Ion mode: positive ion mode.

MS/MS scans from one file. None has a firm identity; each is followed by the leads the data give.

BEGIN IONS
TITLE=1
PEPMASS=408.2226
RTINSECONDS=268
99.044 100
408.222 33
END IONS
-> Best ion formula, uncertain: C18H34NO9+.
Peak formulas, by exact mass: 99.044: C5H7O2+; 408.222: C18H34NO9+ precursor

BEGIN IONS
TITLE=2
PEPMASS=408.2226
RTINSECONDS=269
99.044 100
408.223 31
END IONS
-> [M+NH4]+ of C18H30O9; best candidate, uncertain: C=CC(=O)OCCOCCOCCOCCOCCOCCOC(=O)C=C. Class: Carboxylic acids and derivatives.
Peak formulas, by exact mass: 99.044: C5H7O2+; 408.223: C18H34NO9+ precursor
Chance of each structure for C18H30O9 [M+NH4]+: C=CC(=O)OCCOCCOCCOCCOCCOCCOC(=O)C=C, p=0.63; C=CC(=O)OC(C)OCCOCCOCCOCCOC(C)OC(=O)C=C, p=0.05; other, p=0.32

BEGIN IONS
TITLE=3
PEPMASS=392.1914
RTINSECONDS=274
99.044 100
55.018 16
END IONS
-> Ion C17H30NO9+, likely [M+NH4]+ of C17H26O9; structure open. Class: Carboxylic acids and derivatives.
Peak formulas, by exact mass: 55.018: C3H3O+; 99.044: C5H7O2+
Chance of each structure for C17H26O9 [M+NH4]+: C=CC(=O)OCCOCCOCCOCCOC(=O)CCOC(=O)C=C (in silico), p=0.17; other, p=0.83

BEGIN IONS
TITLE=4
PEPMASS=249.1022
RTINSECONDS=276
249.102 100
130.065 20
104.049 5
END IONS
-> Ion C16H13N2O+, likely [M+H]+ of C16H12N2O; structure open.
Peak formulas, by exact mass: 104.049: C7H6N+ (C9H7NO lost); 130.065: C9H8N+ (C7H5NO lost); 249.102: C16H13N2O+ precursor
Chance of each structure for C16H12N2O [M+H]+: 2-phenyl-1,4-dihydropyrrolo[3,4-b]indol-3-one, O=C1c2[nH]c3ccccc3c2CN1c1ccccc1, p=0.07; 12a,13-dihydroindolo[2,1-c][1,4]benzodiazepin-6-one, O=C1c2ccccc2N=CC2Cc3ccccc3N12, p=0.05; O=c1c2ccccc2nc2n1-c1ccccc1CC2, p=0.04; other, p=0.84

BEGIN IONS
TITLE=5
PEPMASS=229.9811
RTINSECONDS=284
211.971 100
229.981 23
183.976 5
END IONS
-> Ion C8H9BrNO2+, likely [M+H]+ of C8H8BrNO2; structure open. Class: Benzene and substituted derivatives.
Peak formulas, by exact mass: 183.976: C7H7BrN+ (CH2O2 lost); 211.971: C8H7BrNO+ (H2O lost); 229.981: C8H9BrNO2+ precursor
Chance of each structure for C8H8BrNO2 [M+H]+: 2-amino-3-bromo-5-methylbenzoic acid, Cc1cc(Br)c(N)c(C(=O)O)c1, p=0.07; 2-amino-5-bromo-3-methylbenzoic acid, Cc1cc(Br)cc(C(=O)O)c1N, p=0.06; other, p=0.87

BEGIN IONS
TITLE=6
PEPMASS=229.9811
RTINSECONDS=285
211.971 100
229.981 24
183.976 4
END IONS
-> Ion C8H9BrNO2+, likely [M+H]+ of C8H8BrNO2; structure open. Class: Benzene and substituted derivatives.
Peak formulas, by exact mass: 183.976: C7H7BrN+ (CH2O2 lost); 211.971: C8H7BrNO+ (H2O lost); 229.981: C8H9BrNO2+ precursor
Chance of each structure for C8H8BrNO2 [M+H]+: 2-amino-3-bromo-5-methylbenzoic acid, Cc1cc(Br)c(N)c(C(=O)O)c1, p=0.07; 2-amino-5-bromo-3-methylbenzoic acid, Cc1cc(Br)cc(C(=O)O)c1N, p=0.06; other, p=0.87

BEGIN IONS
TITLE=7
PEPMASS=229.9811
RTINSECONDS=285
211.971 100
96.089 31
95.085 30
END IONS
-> Ion C8H9BrNO2+, likely [M+H]+ of C8H8BrNO2; structure open.
Peak formulas, by exact mass: 211.971: C8H7BrNO+ (H2O lost)

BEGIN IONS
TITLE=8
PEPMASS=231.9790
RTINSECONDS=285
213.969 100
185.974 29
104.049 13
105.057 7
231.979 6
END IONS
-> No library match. Formula: undetermined. Precursor loses H2O to 213.969, CH2O2 to 185.974.

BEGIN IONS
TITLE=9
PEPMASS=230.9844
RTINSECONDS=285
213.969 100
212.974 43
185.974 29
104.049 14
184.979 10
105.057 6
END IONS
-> The ion is C8H9BrNO2+. The selected precursor is its M+1 isotope peak.

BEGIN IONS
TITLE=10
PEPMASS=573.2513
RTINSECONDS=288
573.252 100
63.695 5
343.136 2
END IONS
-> The ion is C25H42NaO13+. A better scan would help confirm this.

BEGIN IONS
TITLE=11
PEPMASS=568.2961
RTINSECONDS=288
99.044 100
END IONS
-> Ion C25H46NO13+, likely [M+NH4]+ of C25H42O13; structure open.
Peak formulas, by exact mass: 99.044: C5H7O2+

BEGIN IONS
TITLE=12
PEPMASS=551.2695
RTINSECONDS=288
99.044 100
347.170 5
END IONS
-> Best ion formula, uncertain: C25H43O13+.
Peak formulas, by exact mass: 99.044: C5H7O2+; 347.170: C16H27O8+

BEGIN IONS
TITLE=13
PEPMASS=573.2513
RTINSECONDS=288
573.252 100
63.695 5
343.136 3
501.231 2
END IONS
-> Ion C25H42NaO13+, likely [M+Na]+ of C25H42O13; structure open.

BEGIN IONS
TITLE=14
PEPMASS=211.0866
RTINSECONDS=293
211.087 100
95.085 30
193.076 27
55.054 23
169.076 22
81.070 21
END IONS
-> The ion is C13H11N2O+.

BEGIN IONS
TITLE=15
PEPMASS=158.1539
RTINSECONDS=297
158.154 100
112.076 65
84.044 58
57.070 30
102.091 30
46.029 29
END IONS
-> Ion C9H20NO+, likely [M+H]+ of C9H19NO; structure open.

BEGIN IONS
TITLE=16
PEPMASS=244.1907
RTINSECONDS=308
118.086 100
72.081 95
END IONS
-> Ion C13H26NO3+, likely [M+H]+ of C13H25NO3; structure open. Class: Carboxylic acids and derivatives.
Peak formulas, by exact mass: 72.081: C4H10N+ (C9H16O3 lost); 118.086: C5H12NO2+ (C8H14O lost)
Chance of each structure for C13H25NO3 [M+H]+: 2-(octanoylamino)pentanoic acid, CCCCCCCC(=O)NC(CCC)C(=O)O, p=0.43; Val-C8:0, CCCCCCCC(=O)NC(C(=O)O)C(C)C, p=0.11; other, p=0.46

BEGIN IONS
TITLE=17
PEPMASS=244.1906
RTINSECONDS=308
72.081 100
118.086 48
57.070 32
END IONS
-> Ion C13H26NO3+, likely [M+H]+ of C13H25NO3; structure open. Class: Carboxylic acids and derivatives.
Peak formulas, by exact mass: 57.070: C4H9+ (C9H17NO3 lost); 72.081: C4H10N+ (C9H16O3 lost); 118.086: C5H12NO2+ (C8H14O lost)
Chance of each structure for C13H25NO3 [M+H]+: 2-(octanoylamino)pentanoic acid, CCCCCCCC(=O)NC(CCC)C(=O)O, p=0.43; Val-C8:0, CCCCCCCC(=O)NC(C(=O)O)C(C)C, p=0.11; other, p=0.46

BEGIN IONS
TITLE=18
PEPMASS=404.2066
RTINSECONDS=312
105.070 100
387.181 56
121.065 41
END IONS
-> Ion C22H30NO6+, likely [M+NH4]+ of C22H26O6; structure open.
Peak formulas, by exact mass: 105.070: C8H9+; 121.065: C8H9O+; 387.181: C22H27O6+ (NH3 lost)
Chance of each structure for C22H26O6 [M+NH4]+: Cc1ccc(C2OC3COC(c4ccc(C)cc4)OC3C(C(O)CO)O2)cc1, p=0.35; Cc1ccc(C2OCC(C3OC(c4ccc(C)cc4)OC3C(O)CO)O2)cc1, p=0.05; Cc1ccc(C2OCC(C(O)C(O)C3COC(c4ccc(C)cc4)O3)O2)cc1, p=0.04; CC1(c2ccccc2)OC2COC(C)(c3ccccc3)OC2C(C(O)CO)O1, p=0.04; other, p=0.52

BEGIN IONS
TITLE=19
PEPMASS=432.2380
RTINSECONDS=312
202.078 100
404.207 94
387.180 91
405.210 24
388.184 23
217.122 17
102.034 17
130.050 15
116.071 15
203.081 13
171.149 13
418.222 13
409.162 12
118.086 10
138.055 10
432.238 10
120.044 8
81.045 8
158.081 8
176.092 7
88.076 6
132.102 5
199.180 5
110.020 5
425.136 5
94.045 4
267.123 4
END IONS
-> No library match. Formula: undetermined. Precursor loses C2H4 to 404.207, C2H7N to 387.180. Small ions: 171.149 C9H19N2O+, 158.081 C7H12NO3+, 138.055 C7H8NO2+, 132.102 C6H14NO2+, 130.050 C5H8NO3+, 118.086 C5H12NO2+, 116.071 C5H10NO2+, 102.034 C7H4N+, 88.076 C4H10NO+, 81.045 C4H5N2+.
